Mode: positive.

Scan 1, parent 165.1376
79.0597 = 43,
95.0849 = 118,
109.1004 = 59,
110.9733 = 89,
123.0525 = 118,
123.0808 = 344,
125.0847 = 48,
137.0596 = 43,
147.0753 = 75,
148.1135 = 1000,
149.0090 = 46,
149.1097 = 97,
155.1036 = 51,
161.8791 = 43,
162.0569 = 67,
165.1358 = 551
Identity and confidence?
Fragments with one fitting formula: 109.1004 C8H13+, 95.0849 C7H11+. RT = 65 s

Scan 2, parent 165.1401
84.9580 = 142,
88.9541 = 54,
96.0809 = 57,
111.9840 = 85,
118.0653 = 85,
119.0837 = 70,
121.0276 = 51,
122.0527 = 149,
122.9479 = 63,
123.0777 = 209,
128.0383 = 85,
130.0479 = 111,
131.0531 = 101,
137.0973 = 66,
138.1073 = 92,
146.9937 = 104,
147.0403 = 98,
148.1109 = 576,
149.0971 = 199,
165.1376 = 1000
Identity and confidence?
Fragments with one fitting formula: 96.0809 C6H10N+. RT = 68 s

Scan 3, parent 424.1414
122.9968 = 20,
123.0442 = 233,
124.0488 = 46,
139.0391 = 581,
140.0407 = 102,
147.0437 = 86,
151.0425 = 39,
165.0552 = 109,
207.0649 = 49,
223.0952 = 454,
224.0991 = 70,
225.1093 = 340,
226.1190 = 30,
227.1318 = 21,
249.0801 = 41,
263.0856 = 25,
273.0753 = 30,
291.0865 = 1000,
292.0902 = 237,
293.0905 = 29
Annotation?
Fragments with one fitting formula: 139.0391 C7H7O3+, 123.0442 C7H7O2+. RT = 77 s

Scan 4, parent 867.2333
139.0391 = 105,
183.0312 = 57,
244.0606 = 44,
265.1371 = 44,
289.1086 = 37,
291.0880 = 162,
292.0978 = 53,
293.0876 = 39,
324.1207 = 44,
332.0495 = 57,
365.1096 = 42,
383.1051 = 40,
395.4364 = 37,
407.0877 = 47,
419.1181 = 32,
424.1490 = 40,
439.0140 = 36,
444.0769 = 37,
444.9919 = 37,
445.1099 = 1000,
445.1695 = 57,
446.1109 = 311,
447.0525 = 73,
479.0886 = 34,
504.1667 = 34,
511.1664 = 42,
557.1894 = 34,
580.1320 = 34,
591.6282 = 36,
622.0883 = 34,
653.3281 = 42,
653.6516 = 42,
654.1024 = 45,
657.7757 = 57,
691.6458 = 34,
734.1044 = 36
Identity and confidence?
Best ion formula, uncertain: C40H44NaO20+. A better scan would help confirm this. (p = 0.85). RT = 89 s.
Assigned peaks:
139.0391: C7H7O3+
407.0877: C24H16NaO5+
445.1099: C20H22NaO10+
445.1695: C20H29O11+
447.0525: C18H16NaO12+
511.1664: C20H31O15+

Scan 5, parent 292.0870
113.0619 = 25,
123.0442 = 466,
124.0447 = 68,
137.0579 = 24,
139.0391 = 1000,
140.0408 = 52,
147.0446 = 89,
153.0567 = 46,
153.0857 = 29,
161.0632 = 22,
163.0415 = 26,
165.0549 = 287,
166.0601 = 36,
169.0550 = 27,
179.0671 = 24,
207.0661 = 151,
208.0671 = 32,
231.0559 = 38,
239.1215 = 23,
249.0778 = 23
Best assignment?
Fragments with one fitting formula: 139.0391 C7H7O3+, 123.0442 C7H7O2+. RT = 93 s

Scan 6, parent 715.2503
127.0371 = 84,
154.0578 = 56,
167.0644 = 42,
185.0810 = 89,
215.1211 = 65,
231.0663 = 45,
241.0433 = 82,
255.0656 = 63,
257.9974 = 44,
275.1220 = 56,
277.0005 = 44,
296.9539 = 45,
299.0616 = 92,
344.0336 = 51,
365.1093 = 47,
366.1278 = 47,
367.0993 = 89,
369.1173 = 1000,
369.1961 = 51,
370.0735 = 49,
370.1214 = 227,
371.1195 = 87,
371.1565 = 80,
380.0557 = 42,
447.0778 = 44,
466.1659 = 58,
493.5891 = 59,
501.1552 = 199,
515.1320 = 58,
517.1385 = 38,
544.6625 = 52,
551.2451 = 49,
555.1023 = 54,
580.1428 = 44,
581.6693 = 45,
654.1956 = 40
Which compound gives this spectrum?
Formula candidates: C26H43N4O19+ 0.11; C38H39N2O12+ 0.10. RT = 107 s

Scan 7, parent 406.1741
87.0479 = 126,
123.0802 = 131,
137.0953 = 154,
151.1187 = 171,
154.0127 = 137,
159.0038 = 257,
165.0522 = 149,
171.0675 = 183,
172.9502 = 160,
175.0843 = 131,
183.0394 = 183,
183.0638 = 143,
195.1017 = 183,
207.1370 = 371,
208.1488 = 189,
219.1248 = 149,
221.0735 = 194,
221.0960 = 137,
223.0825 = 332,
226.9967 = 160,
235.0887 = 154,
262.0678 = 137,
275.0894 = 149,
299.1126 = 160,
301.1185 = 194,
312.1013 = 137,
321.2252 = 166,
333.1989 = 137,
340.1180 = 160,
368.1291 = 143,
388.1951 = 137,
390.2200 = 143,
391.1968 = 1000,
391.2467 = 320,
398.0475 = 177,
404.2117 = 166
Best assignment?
Fragments with one fitting formula: 154.0127 C6H4NO4+, 123.0802 C8H11O+. RT = 128 s

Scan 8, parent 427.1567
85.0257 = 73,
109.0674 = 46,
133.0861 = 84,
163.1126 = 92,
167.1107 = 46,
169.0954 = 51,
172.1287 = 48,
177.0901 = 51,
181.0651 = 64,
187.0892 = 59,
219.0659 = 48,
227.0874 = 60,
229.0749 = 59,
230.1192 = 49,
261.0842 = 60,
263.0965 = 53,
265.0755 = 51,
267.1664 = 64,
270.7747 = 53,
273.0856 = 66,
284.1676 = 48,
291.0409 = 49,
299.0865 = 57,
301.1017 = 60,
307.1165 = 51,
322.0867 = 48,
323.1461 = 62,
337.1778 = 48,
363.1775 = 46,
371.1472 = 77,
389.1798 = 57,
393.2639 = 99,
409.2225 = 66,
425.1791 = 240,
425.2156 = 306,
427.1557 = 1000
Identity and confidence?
Fragments with one fitting formula: 133.0861 C6H13O3+. Possible markers: 133.0861 (polyethylene glycol unit). RT = 160 s

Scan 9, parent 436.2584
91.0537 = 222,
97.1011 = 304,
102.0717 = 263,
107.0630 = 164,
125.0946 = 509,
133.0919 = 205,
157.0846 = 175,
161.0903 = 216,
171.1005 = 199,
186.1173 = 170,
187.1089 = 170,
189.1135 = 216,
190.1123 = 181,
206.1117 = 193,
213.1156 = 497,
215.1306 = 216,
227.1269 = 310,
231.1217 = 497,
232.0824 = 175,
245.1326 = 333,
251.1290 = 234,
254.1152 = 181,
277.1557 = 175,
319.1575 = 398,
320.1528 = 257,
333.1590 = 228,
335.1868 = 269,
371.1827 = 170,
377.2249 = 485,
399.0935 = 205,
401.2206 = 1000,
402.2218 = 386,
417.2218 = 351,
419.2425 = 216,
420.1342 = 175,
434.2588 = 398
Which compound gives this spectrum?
Precursor loses H2O + NH3 to 401.2206. Fragments with one fitting formula: 97.1011 C7H13+, 91.0537 C7H7+. Possible markers: 91.0537 (benzyl or tropylium). RT = 236 s

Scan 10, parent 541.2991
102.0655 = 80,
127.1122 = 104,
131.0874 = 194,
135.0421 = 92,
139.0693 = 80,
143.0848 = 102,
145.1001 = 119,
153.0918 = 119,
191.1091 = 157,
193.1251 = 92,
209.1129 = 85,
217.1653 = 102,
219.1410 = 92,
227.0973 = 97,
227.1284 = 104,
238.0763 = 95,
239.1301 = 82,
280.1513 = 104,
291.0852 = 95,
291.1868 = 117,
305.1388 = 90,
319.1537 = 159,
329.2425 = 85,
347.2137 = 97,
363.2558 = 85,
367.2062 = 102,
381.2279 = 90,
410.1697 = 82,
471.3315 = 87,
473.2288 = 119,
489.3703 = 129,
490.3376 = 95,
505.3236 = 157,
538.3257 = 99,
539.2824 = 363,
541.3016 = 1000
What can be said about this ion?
Fragments with one fitting formula: 143.0848 C11H11+, 127.1122 C8H15O+, 102.0655 C3H8N3O+. RT = 268 s

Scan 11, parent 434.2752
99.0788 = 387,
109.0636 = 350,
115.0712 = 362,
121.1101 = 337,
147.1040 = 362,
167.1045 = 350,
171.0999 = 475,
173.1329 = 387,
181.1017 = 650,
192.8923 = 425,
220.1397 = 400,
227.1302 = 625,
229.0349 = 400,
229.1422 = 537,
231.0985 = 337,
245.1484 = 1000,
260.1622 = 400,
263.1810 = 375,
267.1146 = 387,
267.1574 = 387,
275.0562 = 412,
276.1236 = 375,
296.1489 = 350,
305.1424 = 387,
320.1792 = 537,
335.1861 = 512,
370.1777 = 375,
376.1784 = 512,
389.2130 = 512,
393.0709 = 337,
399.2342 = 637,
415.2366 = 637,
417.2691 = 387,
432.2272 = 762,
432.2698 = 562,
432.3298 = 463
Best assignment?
Best ion formula, uncertain: C21H40NO8+. The call may need more than this one scan. RT = 269 s

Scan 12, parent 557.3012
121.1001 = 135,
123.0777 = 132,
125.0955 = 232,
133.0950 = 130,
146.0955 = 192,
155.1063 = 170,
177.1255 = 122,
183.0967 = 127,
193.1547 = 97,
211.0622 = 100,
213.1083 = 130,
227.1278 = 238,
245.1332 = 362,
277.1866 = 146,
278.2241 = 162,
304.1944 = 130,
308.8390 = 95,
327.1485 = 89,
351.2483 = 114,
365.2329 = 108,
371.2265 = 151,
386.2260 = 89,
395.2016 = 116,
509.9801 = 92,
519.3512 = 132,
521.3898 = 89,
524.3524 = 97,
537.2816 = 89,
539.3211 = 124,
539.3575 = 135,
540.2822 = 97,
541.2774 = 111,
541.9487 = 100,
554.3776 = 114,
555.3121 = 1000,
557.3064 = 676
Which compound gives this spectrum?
Fragments with one fitting formula: 155.1063 C9H15O2+, 146.0955 C10H12N+. RT = 282 s

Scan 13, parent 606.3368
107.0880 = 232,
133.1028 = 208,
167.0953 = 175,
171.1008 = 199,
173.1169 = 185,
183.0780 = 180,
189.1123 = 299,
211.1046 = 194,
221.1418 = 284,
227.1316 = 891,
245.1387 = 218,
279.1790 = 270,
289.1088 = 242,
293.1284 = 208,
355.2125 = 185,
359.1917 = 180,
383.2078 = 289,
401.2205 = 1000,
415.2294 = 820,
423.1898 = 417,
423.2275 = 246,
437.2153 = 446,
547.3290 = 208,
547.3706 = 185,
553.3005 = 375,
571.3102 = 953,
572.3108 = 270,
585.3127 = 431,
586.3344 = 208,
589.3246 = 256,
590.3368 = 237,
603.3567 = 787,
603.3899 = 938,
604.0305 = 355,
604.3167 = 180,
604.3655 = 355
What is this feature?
Fragments with one fitting formula: 173.1169 C9H17O3+. RT = 294 s

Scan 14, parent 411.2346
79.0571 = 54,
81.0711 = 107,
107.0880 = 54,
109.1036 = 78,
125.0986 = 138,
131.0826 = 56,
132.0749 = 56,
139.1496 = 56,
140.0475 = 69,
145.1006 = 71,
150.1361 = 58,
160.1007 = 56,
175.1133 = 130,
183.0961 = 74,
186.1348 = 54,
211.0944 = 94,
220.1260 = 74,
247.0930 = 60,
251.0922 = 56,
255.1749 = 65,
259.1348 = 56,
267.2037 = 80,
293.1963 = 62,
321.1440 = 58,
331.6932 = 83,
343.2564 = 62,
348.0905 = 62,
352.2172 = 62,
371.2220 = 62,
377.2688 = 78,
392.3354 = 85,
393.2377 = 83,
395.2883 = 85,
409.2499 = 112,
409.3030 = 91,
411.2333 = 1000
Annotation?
Best ion formula, uncertain: C20H36NaO7+. Another ion of the same compound would help confirm this. RT = 314 s

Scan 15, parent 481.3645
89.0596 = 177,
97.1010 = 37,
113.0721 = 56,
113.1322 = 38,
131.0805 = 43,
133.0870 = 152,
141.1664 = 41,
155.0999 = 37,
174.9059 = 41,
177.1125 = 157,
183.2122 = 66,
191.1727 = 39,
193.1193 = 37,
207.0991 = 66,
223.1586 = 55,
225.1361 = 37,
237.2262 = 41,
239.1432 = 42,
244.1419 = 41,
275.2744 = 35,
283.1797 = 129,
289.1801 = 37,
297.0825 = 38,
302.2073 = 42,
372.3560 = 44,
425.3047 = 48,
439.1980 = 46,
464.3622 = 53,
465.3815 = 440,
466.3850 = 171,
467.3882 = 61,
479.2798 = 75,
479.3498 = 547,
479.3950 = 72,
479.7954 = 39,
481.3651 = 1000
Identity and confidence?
Fragments with one fitting formula: 113.1322 C8H17+, 97.1010 C7H13+, 89.0596 C4H9O2+. Possible markers: 89.0596 (polyethylene glycol unit). RT = 409 s

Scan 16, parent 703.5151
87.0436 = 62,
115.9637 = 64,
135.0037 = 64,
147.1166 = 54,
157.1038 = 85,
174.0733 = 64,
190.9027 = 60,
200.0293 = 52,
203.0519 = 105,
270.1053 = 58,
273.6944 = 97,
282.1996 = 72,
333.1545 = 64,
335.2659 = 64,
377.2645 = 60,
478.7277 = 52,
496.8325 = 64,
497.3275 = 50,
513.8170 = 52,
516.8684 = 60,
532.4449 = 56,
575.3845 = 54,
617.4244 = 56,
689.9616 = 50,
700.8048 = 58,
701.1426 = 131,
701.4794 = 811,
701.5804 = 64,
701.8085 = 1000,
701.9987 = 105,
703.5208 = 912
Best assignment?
Fragments with one fitting formula: 147.1166 C11H15+, 87.0436 C4H7O2+. RT = 581 s

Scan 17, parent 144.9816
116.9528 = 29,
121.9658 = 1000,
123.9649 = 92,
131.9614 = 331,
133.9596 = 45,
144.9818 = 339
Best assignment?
Likely inorganic or metal-containing ion. (p = 0.80). RT = 630 s
